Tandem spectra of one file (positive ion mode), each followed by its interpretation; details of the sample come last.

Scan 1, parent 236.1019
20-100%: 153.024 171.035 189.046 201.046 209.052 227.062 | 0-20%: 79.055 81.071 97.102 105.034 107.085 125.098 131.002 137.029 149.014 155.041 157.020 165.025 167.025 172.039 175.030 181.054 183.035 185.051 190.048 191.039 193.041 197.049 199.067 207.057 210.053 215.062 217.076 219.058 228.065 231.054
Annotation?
By mass alone: 97.102 C7H13+, 81.071 C6H9+, 79.055 C6H7+. RT 4.9 min.

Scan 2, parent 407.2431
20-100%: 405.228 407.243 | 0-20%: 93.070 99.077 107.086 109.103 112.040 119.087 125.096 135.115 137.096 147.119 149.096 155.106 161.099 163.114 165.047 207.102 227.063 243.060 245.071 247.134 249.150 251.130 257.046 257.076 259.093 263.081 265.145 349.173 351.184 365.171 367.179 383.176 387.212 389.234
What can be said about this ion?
Candidate ion formulas, none certain: C24H31N4O2+ (score 0.13, explains 64%). By mass alone: 112.040 C5H6NO2+. RT 5.2 min.

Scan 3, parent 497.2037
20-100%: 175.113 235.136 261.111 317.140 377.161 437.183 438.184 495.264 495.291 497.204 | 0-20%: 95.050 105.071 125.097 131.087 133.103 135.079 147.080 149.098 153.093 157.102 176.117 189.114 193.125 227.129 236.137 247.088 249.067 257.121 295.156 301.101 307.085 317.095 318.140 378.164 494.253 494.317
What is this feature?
C22H34NaO11+; most likely C22H34O11 as [M+Na]+. No structure assigned. This scan alone may not settle the call. RT 4.9 min.
Assigned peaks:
- 497.204 = C22H34NaO11+ (precursor)
- 295.156 = C16H23O5+
- 257.121 = C9H21O8+
- 227.129 = C12H19O4+
- 189.114 = C9H17O4+
- 175.113 = C12H15O+
- 157.102 = C12H13+
- 153.093 = C9H13O2+
- 149.098 = C10H13O+
- 133.103 = C10H13+
- 131.087 = C10H11+
- 125.097 = C8H13O+
- 95.050 = C6H7O+

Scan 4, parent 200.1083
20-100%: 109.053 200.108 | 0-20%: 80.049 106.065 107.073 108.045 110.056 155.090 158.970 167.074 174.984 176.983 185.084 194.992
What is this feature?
Tentatively 3-(4-methylanilino)phenol, Cc1ccc(Nc2cccc(O)c2)cc1 or a related isomer (C13H13NO, [M+H]+). Class: Benzene and substituted derivatives. RT 5.1 min.
Assigned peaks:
- 200.108 = C13H14NO+ (precursor)
- 108.045 = C6H6NO+ (C7H8 lost)
- 106.065 = C7H8N+ (C6H6O lost)
- 80.049 = C5H6N+

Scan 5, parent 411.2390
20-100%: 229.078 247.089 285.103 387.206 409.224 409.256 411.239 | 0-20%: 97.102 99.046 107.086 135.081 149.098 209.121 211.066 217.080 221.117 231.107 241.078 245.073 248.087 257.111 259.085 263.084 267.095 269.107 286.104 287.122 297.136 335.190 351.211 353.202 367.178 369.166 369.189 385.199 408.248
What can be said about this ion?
Neutral losses: C3H6 to 369.189. By mass alone: 97.102 C7H13+. RT 5.0 min.

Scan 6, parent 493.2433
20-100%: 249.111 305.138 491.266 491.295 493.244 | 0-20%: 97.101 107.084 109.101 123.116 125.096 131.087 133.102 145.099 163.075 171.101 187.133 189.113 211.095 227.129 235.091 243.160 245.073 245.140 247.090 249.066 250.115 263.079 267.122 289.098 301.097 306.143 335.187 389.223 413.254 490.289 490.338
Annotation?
Tentative composition C24H38NaO9+. This scan alone may not settle the call. RT 5.2 min.
Assigned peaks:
- 493.244 = C24H38NaO9+ (precursor)
- 263.079 = C10H15O8+
- 245.140 = C12H21O5+
- 243.160 = C13H23O4+
- 227.129 = C12H19O4+
- 189.113 = C9H17O4+
- 109.101 = C8H13+
- 97.101 = C7H13+

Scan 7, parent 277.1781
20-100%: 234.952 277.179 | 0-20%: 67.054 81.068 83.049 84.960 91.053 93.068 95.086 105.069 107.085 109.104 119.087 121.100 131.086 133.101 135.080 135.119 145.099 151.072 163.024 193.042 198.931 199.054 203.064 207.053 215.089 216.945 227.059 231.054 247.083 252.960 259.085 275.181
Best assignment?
The ion is C17H25O3+. This scan alone may not settle the call. RT 5.3 min.

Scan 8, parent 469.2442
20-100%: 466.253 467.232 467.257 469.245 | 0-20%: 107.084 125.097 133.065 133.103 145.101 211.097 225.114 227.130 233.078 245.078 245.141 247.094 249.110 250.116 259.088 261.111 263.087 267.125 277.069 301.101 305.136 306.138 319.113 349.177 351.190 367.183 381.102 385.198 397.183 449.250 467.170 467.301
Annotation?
Tentative composition C23H34N4NaO5+. This spectrum alone may not be enough to confirm it. RT 5.1 min.
Assigned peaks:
- 469.245 = C23H34N4NaO5+ (precursor)
- 263.087 = C12H16NaO5+
- 250.116 = C10H17N3NaO3+
- 145.101 = C11H13+
- 133.103 = C10H13+
- 133.065 = C9H9O+
- 125.097 = C8H13O+

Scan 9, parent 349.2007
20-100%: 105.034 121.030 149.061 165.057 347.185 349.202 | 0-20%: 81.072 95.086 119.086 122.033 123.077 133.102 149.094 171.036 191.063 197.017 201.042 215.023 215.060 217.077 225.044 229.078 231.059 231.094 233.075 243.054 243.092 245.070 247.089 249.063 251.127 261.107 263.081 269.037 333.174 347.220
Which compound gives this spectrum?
Tentative composition C20H29O5+. RT 5.2 min.

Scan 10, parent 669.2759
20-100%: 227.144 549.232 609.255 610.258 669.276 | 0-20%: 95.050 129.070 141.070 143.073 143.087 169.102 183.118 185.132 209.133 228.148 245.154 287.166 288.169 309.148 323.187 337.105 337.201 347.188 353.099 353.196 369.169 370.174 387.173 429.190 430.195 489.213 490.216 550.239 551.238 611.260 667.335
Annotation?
C30H46NaO15+; most likely C30H46O15 as [M+Na]+. No structure assigned. This scan alone may not settle the call. RT 5.3 min.
Assigned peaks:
- 669.276 = C30H46NaO15+ (precursor)
- 489.213 = C24H34NaO9+
- 429.190 = C22H30NaO7+
- 369.169 = C20H26NaO5+
- 347.188 = C20H27O5+
- 287.166 = C18H23O3+
- 227.144 = C16H19O+
- 169.102 = C13H13+
- 95.050 = C6H7O+

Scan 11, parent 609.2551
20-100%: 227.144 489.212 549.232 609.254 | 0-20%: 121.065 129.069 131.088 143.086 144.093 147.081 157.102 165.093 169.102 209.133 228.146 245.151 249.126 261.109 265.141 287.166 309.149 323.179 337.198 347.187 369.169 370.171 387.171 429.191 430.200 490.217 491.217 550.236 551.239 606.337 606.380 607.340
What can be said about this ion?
C28H42NaO13+; most likely C28H42O13 as [M+Na]+. No structure assigned. This scan alone may not settle the call. RT 5.3 min.
Assigned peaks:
- 609.254 = C28H42NaO13+ (precursor)
- 549.232 = C26H38NaO11+ (C2H4O2 lost)
- 429.191 = C22H30NaO7+
- 369.169 = C20H26NaO5+
- 287.166 = C18H23O3+
- 245.151 = C14H22NaO2+
- 227.144 = C16H19O+
- 169.102 = C13H13+
- 143.086 = C11H11+
- 131.088 = C10H11+

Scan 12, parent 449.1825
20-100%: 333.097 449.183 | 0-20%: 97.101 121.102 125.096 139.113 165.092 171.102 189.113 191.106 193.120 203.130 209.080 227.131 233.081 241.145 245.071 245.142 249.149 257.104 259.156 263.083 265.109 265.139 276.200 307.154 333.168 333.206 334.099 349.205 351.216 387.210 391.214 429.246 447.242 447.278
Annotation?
Tentative composition C21H30NaO9+. RT 5.0 min.
Assigned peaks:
- 449.183 = C21H30NaO9+ (precursor)
- 333.097 = C15H18NaO7+
- 265.139 = C13H22NaO4+
- 265.109 = C14H17O5+
- 259.156 = C13H23O5+
- 257.104 = C12H17O6+
- 241.145 = C13H21O4+
- 203.130 = C10H19O4+
- 189.113 = C9H17O4+
- 171.102 = C9H15O3+
- 165.092 = C10H13O2+
- 139.113 = C9H15O+
- 125.096 = C8H13O+
- 121.102 = C9H13+
- 97.101 = C7H13+

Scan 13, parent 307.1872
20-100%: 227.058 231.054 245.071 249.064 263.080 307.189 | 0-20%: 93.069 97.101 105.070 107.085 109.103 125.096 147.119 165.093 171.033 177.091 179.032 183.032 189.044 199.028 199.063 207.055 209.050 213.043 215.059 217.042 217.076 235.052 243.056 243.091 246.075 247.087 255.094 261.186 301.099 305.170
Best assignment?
By mass alone: 109.103 C8H13+, 97.101 C7H13+. RT 5.4 min.

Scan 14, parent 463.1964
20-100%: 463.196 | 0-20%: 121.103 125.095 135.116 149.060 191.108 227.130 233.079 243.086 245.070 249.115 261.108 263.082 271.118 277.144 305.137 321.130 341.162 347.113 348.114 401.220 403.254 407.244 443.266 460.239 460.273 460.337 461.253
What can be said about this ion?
C22H32NaO9+; most likely C22H32O9 as [M+Na]+. No structure assigned. RT 5.3 min.
Assigned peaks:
- 463.196 = C22H32NaO9+ (precursor)
- 347.113 = C16H20NaO7+
- 261.108 = C13H18NaO4+
- 249.115 = C14H17O4+

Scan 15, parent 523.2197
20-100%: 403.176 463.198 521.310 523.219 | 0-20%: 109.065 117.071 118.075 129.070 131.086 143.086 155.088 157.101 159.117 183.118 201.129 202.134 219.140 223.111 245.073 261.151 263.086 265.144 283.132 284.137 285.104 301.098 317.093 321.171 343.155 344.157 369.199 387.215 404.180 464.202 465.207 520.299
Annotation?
C24H36NaO11+; most likely C24H36O11 as [M+Na]+. No structure assigned. This scan alone may not settle the call. RT 5.0 min.
Assigned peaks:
- 523.219 = C24H36NaO11+ (precursor)
- 343.155 = C18H24NaO5+
- 261.151 = C16H21O3+
- 201.129 = C14H17O+
- 183.118 = C14H15+
- 159.117 = C12H15+
- 157.101 = C12H13+
- 155.088 = C12H11+
- 143.086 = C11H11+
- 131.086 = C10H11+
- 117.071 = C9H9+

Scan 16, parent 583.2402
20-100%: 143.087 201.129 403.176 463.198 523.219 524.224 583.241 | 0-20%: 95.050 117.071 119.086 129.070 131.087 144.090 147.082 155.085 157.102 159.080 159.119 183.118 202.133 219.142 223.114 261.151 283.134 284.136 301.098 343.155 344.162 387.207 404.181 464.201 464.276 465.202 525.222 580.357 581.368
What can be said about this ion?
Tentative composition C26H40NaO13+. RT 5.0 min.
Assigned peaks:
- 583.241 = C26H40NaO13+ (precursor)
- 403.176 = C20H28NaO7+
- 343.155 = C18H24NaO5+
- 261.151 = C16H21O3+
- 201.129 = C14H17O+
- 183.118 = C14H15+
- 159.119 = C12H15+
- 143.087 = C11H11+
- 117.071 = C9H9+
- 95.050 = C6H7O+

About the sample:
Sample origin: Homo sapiens
Acquired on: impact
Method: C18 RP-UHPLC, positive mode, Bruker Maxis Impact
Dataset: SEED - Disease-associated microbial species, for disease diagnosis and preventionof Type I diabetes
